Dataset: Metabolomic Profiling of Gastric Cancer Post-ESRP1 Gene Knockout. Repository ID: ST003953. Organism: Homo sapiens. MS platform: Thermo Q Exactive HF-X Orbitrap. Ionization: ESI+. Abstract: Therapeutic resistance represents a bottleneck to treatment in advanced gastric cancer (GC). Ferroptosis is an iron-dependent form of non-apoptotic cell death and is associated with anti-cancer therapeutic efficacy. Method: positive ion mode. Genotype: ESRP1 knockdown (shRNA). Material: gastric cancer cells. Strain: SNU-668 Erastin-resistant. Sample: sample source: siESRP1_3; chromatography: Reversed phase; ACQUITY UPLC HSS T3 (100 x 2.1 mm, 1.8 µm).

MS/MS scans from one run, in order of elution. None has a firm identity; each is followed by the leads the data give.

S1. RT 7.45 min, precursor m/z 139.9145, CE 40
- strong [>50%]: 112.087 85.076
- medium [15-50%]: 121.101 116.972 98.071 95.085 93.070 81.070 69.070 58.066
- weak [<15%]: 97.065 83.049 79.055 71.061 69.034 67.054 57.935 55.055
No confident match or formula.

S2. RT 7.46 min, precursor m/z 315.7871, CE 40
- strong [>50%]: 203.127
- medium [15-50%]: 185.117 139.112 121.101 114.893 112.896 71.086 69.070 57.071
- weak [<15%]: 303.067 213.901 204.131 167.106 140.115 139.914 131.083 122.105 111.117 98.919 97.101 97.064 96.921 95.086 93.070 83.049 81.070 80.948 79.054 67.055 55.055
Fragments with one fitting formula: 97.101 C7H13+, 95.086 C7H11+, 93.070 C7H9+, 81.070 C6H9+, 79.054 C6H7+, 71.086 C5H11+, 69.070 C5H9+, 67.055 C5H7+, 57.071 C4H9+, 55.055 C4H7+.

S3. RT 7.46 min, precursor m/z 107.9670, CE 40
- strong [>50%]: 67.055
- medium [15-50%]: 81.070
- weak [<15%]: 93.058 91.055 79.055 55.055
Unknown.

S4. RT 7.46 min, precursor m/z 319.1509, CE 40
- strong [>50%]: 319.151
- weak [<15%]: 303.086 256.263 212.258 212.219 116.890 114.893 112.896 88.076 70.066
Fragments with one fitting formula: 88.076 C4H10NO+, 70.066 C4H8N+.

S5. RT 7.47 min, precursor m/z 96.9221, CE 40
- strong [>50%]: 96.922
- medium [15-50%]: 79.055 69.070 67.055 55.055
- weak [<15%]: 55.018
Not annotated.

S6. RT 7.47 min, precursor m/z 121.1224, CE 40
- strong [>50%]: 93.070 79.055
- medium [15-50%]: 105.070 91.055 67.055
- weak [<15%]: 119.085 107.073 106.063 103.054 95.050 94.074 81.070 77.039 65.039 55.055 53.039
Unassigned.

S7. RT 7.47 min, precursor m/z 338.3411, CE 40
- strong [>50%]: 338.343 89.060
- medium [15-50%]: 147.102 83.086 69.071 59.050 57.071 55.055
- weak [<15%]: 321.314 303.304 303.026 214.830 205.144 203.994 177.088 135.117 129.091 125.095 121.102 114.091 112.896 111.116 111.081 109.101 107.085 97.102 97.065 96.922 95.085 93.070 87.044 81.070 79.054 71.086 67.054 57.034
The ion is C22H44NO+.

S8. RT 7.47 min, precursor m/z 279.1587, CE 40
- strong [>50%]: 263.236 245.225 95.086 [C7H11+] 81.070 [C6H9+] 69.070 [C5H9+]
- medium [15-50%]: 149.023 [C8H5O3+] 135.117 [C10H15+] 133.101 [C10H13+] 123.117 [C9H15+] 121.101 [C9H13+] 109.101 [C8H13+] 97.101 [C7H13+] 93.070 [C7H9+] 83.086 [C6H11+] 67.055 [C5H7+] 57.070 [C4H9+] 55.055 [C4H7+]
- weak [<15%]: 179.179 [C13H23+] 175.147 165.163 [C12H21+] 163.148 [C12H19+] 161.132 [C12H17+] 151.147 149.132 [C11H17+] 147.117 [C11H15+] 142.122 137.132 [C10H17+] 128.107 119.085 [C9H11+] 114.091 107.086 [C8H11+] 105.070 [C8H9+] 100.076 91.054 [C7H7+] 79.055 [C6H7+] 71.086 [C5H11+]
C16H23O4+; most likely C16H22O4 as [M+H]+. No structure assigned. Class: Benzene and substituted derivatives. Estimated probability 0.98.
Structure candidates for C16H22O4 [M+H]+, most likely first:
Dibutyl phthalate, CCCCOC(=O)c1ccccc1C(=O)OCCCC, p=30%
Diisobutyl phthalate, CC(C)COC(=O)c1ccccc1C(=O)OCC(C)C, p=11%
something else, p=59%
